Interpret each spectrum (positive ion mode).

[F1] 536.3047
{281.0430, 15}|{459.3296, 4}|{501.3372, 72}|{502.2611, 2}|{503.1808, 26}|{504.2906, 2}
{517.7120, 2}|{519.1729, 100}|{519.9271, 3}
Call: Reads as siloxane background ion. A better scan would help confirm this. Elutes at 6.6 min.

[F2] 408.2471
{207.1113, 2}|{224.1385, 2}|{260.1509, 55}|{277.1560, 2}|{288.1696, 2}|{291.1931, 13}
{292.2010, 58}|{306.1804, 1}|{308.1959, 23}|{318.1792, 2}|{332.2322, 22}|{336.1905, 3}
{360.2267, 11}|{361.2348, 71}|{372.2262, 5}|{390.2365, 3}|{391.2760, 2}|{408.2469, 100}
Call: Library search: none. Ranked ion formulas (unconfirmed): C21H34N3O5+ (score 0.87, explains 95%). If right, neutral C21H33N3O5, [M+H]+. Under C21H34N3O5+: fragment formulas: 390.2365 C21H32N3O4+, 372.2262 C21H30N3O3+, 360.2267 C20H30N3O3+, 336.1905 C17H26N3O4+, 332.2322 C19H30N3O2+, 308.1959 C16H26N3O3+, 292.2010 C16H26N3O2+. Elutes at 6.6 min.

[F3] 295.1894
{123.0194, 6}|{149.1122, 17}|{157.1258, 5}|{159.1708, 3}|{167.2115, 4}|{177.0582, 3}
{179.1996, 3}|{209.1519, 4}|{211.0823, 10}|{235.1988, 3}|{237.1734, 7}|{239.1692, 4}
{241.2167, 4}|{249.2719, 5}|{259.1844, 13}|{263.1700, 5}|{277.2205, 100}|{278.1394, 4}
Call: Ion formula C17H27O4+; adduct and structure open. A better scan would help confirm this. Much of the strong signal is not assigned to this ion. Elutes at 6.9 min.

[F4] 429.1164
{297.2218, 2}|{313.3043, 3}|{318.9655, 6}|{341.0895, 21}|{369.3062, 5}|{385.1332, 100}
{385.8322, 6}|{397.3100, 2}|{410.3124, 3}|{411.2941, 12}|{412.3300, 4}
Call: Ion formula C22H21O9+; adduct and structure open. A better scan would help confirm this. Much of the strong signal is not assigned to this ion. Elutes at 6.9 min.

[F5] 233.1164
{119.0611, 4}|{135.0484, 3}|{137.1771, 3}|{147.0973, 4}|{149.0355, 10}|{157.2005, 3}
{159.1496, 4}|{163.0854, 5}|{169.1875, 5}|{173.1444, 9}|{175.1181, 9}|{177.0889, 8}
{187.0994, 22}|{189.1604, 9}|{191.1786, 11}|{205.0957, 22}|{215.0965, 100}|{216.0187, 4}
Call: Ion formula C14H17O3+; adduct and structure open. A better scan would help confirm this. Much of the strong signal is not assigned to this ion. Elutes at 7.0 min.

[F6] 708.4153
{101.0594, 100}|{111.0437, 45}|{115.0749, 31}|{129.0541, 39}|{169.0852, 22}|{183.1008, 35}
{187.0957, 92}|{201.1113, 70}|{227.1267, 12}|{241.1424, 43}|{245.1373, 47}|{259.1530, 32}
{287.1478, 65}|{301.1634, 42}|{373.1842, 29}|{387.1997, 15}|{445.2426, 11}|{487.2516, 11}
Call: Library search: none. Ranked ion formulas (unconfirmed): C34H62NO14+ (score 0.23, explains 100%). Fragments with one fitting formula: 129.0541 C6H9O3+, 115.0749 C6H11O2+, 111.0437 C6H7O2+, 101.0594 C5H9O2+. Elutes at 7.0 min.

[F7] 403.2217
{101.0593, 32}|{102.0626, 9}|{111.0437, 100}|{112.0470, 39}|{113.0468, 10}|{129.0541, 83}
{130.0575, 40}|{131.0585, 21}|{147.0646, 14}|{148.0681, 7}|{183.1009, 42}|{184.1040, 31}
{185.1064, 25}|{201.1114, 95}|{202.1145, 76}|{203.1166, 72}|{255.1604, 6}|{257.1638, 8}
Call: Ion formula probably C20H33O8+. The selected precursor is its M+2 isotope peak. Elutes at 7.1 min.

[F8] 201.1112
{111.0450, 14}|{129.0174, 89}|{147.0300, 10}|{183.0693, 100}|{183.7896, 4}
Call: Ion formula C10H17O4+; adduct and structure open. A better scan would help confirm this. Much of the strong signal is not assigned to this ion. Elutes at 7.1 min.

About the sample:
Source: Homo sapiens
Instrument: LTQ Orbitrap Velos
Preparation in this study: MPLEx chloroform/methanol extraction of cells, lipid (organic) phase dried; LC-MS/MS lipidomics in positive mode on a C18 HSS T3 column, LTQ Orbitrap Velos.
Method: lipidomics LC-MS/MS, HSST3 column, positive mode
Time: 0 h
Treatment: icMERS-CoV infection
Material: primary lung fibroblasts
Data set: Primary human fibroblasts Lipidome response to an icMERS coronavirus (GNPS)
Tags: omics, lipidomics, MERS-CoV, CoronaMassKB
